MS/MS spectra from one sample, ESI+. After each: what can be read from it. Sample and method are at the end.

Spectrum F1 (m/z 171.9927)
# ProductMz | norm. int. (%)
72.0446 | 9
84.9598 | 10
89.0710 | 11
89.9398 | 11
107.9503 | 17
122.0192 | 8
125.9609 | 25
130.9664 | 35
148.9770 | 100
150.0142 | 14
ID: Reads as inorganic or metal-containing ion. Retention time: 11 s.

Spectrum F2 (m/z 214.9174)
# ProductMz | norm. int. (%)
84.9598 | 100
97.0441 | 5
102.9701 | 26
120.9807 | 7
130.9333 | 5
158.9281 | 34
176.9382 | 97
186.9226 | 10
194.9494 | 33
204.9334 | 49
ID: Reads as inorganic or metal-containing ion. Retention time: 12 s.

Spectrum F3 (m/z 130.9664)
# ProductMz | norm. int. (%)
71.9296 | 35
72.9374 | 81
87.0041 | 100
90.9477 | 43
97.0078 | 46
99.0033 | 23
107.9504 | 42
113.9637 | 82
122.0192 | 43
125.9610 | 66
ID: Reads as iron adduct ion (FeC2H5NO2+). Retention time: 12 s.

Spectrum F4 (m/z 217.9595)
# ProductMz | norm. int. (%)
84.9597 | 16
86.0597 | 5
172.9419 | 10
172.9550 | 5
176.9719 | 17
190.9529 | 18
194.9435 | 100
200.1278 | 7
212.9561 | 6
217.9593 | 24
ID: Reads as inorganic or metal-containing ion. A better scan would help confirm this. Retention time: 12 s.

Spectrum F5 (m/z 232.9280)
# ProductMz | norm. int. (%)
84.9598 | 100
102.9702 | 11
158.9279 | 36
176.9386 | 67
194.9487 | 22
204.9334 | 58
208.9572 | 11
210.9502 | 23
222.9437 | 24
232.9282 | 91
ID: Reads as inorganic or metal-containing ion. Retention time: 13 s.

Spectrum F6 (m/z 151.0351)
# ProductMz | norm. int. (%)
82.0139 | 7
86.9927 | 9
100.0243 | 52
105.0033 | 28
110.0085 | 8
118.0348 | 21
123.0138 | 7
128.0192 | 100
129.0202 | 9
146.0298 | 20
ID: Reads as magnesium adduct ion (MgC5H7N2O2+). Retention time: 13 s.

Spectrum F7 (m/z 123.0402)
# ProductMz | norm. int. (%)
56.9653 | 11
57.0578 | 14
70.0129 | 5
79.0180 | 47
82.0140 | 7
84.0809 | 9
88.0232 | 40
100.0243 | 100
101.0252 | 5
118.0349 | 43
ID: Reads as magnesium adduct ion (MgC4H7N2O+). Retention time: 13 s.

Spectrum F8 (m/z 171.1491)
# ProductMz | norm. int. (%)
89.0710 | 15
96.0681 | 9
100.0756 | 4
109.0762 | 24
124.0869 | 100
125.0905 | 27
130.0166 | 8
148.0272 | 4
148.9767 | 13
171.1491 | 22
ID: Ion formula probably C9H19N2O+. A better scan would help confirm this. Retention time: 13 s.

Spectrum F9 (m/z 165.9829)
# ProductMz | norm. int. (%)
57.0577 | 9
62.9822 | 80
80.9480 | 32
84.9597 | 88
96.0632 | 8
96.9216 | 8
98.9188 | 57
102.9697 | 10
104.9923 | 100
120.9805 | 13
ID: Reads as inorganic or metal-containing ion. Retention time: 14 s.

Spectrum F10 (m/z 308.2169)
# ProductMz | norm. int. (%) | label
72.0810 | 38 | C4H10N+
84.0809 | 64 | C5H10N+
112.1121 | 39 | C7H14N+
128.0706 | 43 | C6H10NO2+
129.1386 | 40 | C7H17N2+
140.0682 | 47 | 
191.0404 | 100 | 
191.0766 | 76 | 
239.1604 | 47 | C9H23N2O5+
308.2174 | 79 | precursor
ID: Ion C13H30N3O5+, likely [M+H]+ of C13H29N3O5; structure open. A better scan would help confirm this. Retention time: 14 s.

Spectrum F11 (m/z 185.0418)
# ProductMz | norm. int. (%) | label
125.0209 | 100 | C4H6NaO3+
126.0243 | 12 | 
185.0421 | 4 | precursor
ID: Ion C6H10NaO5+, likely [M+Na]+ of C6H10O5; structure open. Retention time: 15 s.
Structure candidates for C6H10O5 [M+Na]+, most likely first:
Meglutol, CC(O)(CC(=O)O)CC(=O)O (18%)
(1-acetyloxy-1-hydroxyethyl) acetate, CC(=O)OC(C)(O)OC(C)=O (10%)
none of these (72%)

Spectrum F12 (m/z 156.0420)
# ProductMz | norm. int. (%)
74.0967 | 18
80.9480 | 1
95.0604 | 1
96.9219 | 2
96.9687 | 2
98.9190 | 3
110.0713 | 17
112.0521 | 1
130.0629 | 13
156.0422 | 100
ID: Reads as inorganic or metal-containing ion. A better scan would help confirm this. Retention time: 15 s.

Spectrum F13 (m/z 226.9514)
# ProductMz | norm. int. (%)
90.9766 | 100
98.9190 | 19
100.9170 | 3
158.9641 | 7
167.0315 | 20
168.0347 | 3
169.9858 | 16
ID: Reads as inorganic or metal-containing ion. Retention time: 15 s.

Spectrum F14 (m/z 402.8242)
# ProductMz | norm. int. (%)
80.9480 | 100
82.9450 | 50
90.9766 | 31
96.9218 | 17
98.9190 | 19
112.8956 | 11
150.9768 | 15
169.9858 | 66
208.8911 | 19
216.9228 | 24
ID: Reads as inorganic or metal-containing ion. Retention time: 16 s.

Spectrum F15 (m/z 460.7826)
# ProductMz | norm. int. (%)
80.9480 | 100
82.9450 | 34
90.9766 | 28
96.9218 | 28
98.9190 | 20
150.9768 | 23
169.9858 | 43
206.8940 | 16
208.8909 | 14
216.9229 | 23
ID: Reads as inorganic or metal-containing ion. Retention time: 16 s.

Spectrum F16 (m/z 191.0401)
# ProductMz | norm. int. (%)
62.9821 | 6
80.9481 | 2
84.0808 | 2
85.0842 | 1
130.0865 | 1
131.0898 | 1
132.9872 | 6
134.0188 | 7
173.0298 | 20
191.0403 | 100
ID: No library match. No formula scored well. Neutral losses: H2O to 173.0298. Retention time: 16 s.

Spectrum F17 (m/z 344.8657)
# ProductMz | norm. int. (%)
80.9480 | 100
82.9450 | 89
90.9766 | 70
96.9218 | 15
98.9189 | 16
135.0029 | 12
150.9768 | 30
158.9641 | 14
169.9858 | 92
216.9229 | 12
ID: Reads as inorganic or metal-containing ion. Retention time: 16 s.

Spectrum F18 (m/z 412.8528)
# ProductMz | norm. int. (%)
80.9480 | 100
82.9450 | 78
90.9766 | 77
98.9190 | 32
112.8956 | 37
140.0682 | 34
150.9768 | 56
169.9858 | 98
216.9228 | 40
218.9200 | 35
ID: Reads as inorganic or metal-containing ion. Retention time: 16 s.

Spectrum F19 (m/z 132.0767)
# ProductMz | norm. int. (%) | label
86.0965 | 29 | 
87.0553 | 3 | 
90.0549 | 100 | C3H8NO2+
114.0661 | 2 | 
132.0767 | 62 | precursor
ID: [M+H]+ of C4H9N3O2, probably Creatine, CN(CC(=O)O)C(=N)N. Class: Carboxylic acids and derivatives. Retention time: 16 s.
Structure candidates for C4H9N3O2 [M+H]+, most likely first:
Creatine, CN(CC(=O)O)C(=N)N (89%)
none of these (11%)

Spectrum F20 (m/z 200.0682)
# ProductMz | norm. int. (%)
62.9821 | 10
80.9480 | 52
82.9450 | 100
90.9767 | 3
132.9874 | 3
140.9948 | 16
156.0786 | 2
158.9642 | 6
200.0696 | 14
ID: The ion is C7H15KNO3+. Another ion of the same compound would help confirm this. Some main peaks are unassigned, so the spectrum may be mixed. Retention time: 17 s.

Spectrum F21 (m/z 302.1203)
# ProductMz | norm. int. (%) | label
80.9480 | 22 | 
135.0028 | 38 | 
140.0682 | 35 | C5H11NNaO2+
143.0315 | 59 | C4H8NaO4+
176.0656 | 25 | 
182.0788 | 89 | C7H13NNaO3+
184.0945 | 12 | C7H15NNaO3+
185.9597 | 22 | 
191.0404 | 34 | 
302.1204 | 100 | precursor
ID: Ion formula probably C11H21NNaO7+. Retention time: 17 s.
Structure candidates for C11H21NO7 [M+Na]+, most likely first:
CC(C)C(NC(C=O)C(O)C(O)C(O)CO)C(=O)O (30%)
none of these (70%)

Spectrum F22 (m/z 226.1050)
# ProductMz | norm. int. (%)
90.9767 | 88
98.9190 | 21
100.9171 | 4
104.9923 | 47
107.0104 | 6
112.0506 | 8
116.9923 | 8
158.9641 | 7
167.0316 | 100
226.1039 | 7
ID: [M+Na]+ of C9H17NO4, probably Acetylcarnitine, CC(=O)OC(CC(=O)O)C[N+](C)(C)C. Some main peaks are unassigned, so the spectrum may be mixed. Retention time: 17 s.

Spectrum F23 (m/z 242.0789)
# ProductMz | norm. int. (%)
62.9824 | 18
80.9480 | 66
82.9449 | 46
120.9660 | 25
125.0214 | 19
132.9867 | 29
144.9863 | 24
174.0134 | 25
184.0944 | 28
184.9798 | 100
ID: The ion is C9H17KNO4+. Another ion of the same compound would help confirm this. Some main peaks are unassigned, so the spectrum may be mixed. Retention time: 17 s.

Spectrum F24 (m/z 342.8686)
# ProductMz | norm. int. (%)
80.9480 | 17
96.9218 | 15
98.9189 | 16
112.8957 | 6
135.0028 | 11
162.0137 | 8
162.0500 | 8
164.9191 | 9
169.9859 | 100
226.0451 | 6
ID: Reads as inorganic or metal-containing ion. A better scan would help confirm this. Retention time: 18 s.

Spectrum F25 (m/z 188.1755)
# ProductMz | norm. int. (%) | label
60.0812 | 32 | C3H10N+
72.0810 | 68 | C4H10N+
84.0808 | 100 | C5H10N+
100.0757 | 54 | C5H10NO+
126.0913 | 61 | 
130.0862 | 78 | 
144.1383 | 19 | C8H18NO+
147.0249 | 21 | 
171.1492 | 39 | C9H19N2O+
188.1757 | 47 | precursor
ID: [M+H]+ of C9H21N3O; best candidate, uncertain: N1-Acetylspermidine, CC(=O)NCCCNCCCCN. Class: Carboximidic acids and derivatives. Retention time: 18 s.
Structure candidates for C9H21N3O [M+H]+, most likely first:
N1-Acetylspermidine, CC(=O)NCCCNCCCCN (58%)
N8-Acetylspermidine, CC(=O)NCCCCNCCCN (3%)
none of these (39%)

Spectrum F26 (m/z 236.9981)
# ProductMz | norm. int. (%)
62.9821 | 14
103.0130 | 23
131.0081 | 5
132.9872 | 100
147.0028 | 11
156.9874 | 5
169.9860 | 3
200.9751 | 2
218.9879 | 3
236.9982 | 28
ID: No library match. Tentative formulas, best first: C8H10ClO4S+ (score 0.08, explains 53%). Retention time: 19 s.

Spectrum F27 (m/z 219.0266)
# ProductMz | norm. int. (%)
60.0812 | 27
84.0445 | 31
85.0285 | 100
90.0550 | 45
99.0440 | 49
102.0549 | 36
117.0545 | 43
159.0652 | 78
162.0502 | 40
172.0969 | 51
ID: Ion formula probably C6H12KO6+. Another ion of the same compound would help confirm this. Some main peaks are unassigned, so the spectrum may be mixed. Retention time: 20 s.

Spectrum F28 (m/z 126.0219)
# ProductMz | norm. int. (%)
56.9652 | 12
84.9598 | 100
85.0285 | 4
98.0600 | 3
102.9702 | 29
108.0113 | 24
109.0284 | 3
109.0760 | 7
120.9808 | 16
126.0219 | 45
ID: The ion is C2H8NO3S+. Some main peaks are unassigned, so the spectrum may be mixed. Retention time: 20 s.

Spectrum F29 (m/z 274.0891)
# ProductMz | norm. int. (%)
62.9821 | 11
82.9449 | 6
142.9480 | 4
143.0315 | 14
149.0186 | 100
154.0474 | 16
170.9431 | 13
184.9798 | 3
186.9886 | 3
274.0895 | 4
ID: The ion is C9H17NNaO7+. A better scan would help confirm this. Some main peaks are unassigned, so the spectrum may be mixed. Retention time: 21 s.

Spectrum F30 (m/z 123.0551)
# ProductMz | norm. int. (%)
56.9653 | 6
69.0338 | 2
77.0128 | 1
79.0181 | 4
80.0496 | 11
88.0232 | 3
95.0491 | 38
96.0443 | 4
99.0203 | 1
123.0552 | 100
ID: The ion is C6H7N2O+. Retention time: 21 s.

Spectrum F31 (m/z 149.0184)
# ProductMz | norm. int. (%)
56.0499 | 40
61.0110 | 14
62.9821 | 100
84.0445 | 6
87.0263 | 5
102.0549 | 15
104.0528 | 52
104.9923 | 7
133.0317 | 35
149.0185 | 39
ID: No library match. No formula scored well. Retention time: 22 s.

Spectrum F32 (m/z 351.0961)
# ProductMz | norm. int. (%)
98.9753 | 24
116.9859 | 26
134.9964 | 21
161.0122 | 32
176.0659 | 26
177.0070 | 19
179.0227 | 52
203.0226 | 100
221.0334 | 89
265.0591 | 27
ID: Reads as calcium adduct ion (CaC12H23O9+). Retention time: 23 s.

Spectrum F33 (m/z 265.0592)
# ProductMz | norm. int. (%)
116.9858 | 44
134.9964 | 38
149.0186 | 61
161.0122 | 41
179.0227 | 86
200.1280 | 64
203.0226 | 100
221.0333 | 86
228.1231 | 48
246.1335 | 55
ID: Reads as calcium adduct ion (CaC8H17O7+). Retention time: 24 s.

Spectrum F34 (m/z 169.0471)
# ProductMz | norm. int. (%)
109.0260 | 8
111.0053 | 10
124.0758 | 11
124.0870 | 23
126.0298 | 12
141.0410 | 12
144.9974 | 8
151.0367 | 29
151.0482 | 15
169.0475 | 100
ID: Ion formula probably C6H10NaO4+. Retention time: 24 s.
